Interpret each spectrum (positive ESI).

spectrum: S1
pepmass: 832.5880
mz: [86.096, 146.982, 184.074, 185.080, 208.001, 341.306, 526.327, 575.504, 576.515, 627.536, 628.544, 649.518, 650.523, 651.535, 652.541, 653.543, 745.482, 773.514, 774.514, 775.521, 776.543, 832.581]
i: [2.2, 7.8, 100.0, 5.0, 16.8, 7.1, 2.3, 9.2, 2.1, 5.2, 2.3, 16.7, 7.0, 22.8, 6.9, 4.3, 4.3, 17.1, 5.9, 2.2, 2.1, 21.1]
annotation: [null, null, null, null, "C5H7NO6P+", "C21H41O3+", null, "C37H67O4+", null, "C41H71O4+", null, null, null, null, null, null, "C43H70O8P+", "C45H74O8P+", null, null, null, "precursor"]
Annotation: A weak lead: PC 40:7, C48H82NO8P, [M+H]+. tR 516 s.

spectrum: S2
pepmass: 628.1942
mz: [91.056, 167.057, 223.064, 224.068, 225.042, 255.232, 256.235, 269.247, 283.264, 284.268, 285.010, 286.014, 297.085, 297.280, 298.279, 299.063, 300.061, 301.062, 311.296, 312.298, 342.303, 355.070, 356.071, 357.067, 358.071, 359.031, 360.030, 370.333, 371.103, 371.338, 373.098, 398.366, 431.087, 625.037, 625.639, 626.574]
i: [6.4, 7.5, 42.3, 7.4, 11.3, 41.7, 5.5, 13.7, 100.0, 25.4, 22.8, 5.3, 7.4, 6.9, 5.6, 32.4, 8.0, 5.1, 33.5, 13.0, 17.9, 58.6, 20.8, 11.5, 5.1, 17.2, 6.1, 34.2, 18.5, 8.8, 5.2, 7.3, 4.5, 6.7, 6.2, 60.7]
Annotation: Likely siloxane background ion. This scan alone may not settle the call. tR 576 s.

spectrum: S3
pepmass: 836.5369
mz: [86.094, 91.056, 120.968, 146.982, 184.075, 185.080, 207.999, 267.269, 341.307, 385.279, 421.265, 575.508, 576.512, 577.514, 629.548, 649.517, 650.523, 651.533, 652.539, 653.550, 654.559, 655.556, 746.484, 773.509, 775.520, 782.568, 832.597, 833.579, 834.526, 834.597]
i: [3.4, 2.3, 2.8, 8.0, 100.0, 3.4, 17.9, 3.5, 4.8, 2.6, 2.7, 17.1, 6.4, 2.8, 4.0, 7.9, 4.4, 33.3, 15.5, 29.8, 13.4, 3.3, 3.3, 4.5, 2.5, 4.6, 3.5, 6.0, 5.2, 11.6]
annotation: [null, null, null, null, null, null, "C5H7NO6P+", null, null, null, null, "C37H67O4+", null, null, null, null, null, null, null, "C43H73O4+", null, null, null, "C45H74O8P+", null, null, null, null, null, null]
Annotation: Ion C46H79NO10P+, likely [M+H]+ of C46H78NO10P; structure open. Likely class: Glycerophospholipids. This scan alone may not settle the call. tR 497 s.

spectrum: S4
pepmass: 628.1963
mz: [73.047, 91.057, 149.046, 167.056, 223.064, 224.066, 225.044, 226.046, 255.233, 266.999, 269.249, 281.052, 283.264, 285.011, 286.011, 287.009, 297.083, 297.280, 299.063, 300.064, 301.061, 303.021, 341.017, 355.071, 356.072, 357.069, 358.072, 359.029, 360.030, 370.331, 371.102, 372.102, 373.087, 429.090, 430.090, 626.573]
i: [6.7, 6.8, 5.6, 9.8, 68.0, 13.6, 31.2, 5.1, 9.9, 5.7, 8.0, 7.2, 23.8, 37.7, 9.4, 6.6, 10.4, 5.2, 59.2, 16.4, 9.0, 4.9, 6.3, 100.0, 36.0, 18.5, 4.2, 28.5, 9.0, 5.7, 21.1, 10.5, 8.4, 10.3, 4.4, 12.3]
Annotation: Likely siloxane background ion. tR 567 s.

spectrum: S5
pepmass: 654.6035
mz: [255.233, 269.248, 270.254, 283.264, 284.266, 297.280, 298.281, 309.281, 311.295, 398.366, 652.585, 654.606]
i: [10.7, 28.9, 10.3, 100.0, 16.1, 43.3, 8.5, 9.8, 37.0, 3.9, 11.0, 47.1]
annotation: ["C16H31O2+", "C17H33O2+", null, "C18H35O2+", null, "C19H37O2+", null, "C20H37O2+", "C20H39O2+", null, null, "precursor"]
Annotation: Tentative composition C40H80NO5+. tR 550 s.

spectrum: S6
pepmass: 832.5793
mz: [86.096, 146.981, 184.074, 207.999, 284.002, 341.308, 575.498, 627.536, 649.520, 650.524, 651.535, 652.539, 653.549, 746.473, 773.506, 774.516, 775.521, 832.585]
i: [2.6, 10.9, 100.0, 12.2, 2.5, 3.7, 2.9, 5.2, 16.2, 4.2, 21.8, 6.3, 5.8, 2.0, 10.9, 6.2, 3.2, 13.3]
annotation: [null, null, null, "C5H7NO6P+", null, null, null, "C41H71O4+", null, null, null, null, null, null, "C45H74O8P+", null, null, "precursor"]
Annotation: A weak lead: PC 40:7, C48H82NO8P, [M+H]+. tR 555 s.

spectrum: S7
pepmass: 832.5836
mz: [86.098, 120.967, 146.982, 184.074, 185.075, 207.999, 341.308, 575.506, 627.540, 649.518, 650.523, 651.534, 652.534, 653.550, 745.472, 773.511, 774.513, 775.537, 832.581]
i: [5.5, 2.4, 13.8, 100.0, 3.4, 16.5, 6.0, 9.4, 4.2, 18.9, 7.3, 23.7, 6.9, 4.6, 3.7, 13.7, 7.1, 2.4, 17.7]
annotation: ["C5H12N+", null, null, null, null, "C5H7NO6P+", null, "C37H67O4+", null, null, null, null, null, null, null, "C45H74O8P+", "C44H73NO8P+", null, "precursor"]
Annotation: A weak lead: PC 40:7, C48H82NO8P, [M+H]+. tR 522 s.

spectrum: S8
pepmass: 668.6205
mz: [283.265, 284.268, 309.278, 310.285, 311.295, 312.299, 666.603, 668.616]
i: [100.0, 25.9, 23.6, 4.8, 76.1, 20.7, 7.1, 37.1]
annotation: ["C18H35O2+", null, "C20H37O2+", null, "C20H39O2+", null, null, "precursor"]
Annotation: Tentative composition C41H82NO5+. tR 539 s.

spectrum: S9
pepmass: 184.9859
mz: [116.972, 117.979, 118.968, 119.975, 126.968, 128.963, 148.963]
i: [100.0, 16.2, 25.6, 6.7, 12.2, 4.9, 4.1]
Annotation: Likely inorganic or metal-containing ion. tR 599 s.

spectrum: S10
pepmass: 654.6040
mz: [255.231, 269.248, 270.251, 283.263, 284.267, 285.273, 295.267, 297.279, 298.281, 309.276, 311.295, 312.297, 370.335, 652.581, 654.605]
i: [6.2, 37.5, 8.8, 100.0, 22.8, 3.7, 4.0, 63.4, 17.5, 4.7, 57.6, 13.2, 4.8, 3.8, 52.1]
annotation: ["C16H31O2+", "C17H33O2+", null, "C18H35O2+", null, null, null, "C19H37O2+", null, "C20H37O2+", "C20H39O2+", null, "C22H44NO3+", null, "precursor"]
Annotation: Tentative composition C40H80NO5+. tR 586 s.

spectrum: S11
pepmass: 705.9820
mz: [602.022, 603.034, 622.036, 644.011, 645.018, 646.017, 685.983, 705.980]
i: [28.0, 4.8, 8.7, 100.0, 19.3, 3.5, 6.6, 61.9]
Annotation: No confident match or formula. tR 128 s.

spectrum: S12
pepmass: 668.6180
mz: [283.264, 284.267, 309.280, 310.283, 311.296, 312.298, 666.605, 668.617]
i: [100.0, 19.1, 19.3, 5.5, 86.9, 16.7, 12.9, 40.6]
annotation: ["C18H35O2+", null, "C20H37O2+", null, "C20H39O2+", null, null, "precursor"]
Annotation: Tentative composition C41H82NO5+. tR 584 s.

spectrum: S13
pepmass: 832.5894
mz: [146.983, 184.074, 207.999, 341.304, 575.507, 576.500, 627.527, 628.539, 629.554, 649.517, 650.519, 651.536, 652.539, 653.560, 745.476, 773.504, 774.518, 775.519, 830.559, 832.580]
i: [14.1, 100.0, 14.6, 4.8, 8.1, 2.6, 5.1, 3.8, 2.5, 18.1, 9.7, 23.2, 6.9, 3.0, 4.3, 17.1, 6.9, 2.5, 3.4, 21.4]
annotation: [null, null, null, "C21H41O3+", "C37H67O4+", null, null, null, null, null, null, null, null, null, "C41H71NaO8P+", "C43H75NaO8P+", null, null, null, "precursor"]
Annotation: Tentative composition C46H84NNaO8P+. Likely class: Glycerophospholipids. tR 519 s.

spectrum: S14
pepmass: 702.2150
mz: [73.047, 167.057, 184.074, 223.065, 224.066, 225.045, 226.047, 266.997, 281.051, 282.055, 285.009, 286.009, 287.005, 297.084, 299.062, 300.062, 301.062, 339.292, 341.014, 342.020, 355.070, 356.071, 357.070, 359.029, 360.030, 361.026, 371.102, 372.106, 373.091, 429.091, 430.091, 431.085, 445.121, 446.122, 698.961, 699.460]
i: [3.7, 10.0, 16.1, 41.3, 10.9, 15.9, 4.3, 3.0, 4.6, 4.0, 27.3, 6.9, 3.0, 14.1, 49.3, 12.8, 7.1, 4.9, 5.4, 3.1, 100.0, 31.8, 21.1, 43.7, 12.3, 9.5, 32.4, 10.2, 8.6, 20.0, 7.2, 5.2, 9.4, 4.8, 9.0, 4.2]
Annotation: Likely siloxane background ion. tR 594 s.

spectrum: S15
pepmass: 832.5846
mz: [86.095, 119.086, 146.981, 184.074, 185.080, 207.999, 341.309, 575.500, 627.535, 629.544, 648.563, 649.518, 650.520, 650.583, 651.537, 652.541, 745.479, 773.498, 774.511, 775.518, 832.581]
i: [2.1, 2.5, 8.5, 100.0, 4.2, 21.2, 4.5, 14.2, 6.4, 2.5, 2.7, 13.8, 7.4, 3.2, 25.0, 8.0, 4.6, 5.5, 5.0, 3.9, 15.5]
annotation: [null, null, null, "C5H15NO4P+", null, "C5H7NO6P+", null, null, "C41H71O4+", null, null, null, null, null, null, null, "C43H70O8P+", null, "C44H73NO8P+", null, "precursor"]
Annotation: Likely the lipid PC 40:7 (C48H82NO8P, [M+H]+). tR 511 s.

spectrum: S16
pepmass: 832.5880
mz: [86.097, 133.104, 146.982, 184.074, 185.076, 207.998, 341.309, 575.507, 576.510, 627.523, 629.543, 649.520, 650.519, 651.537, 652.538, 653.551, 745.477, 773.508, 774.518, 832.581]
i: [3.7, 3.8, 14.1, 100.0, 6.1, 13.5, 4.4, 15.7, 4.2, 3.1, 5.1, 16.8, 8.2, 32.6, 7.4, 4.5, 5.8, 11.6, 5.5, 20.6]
annotation: [null, null, null, "C5H15NO4P+", null, null, null, "C37H67O4+", null, null, null, null, null, null, null, null, "C43H70O8P+", "C45H74O8P+", null, "precursor"]
Annotation: Likely the lipid PC 40:7 (C48H82NO8P, [M+H]+). tR 507 s.

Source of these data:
Instrument: impact
Sample: run type: blank; method: C18 reversed-phase UHPLC, positive mode, Bruker maXis Impact
Tags: GNPS, Metabolomics
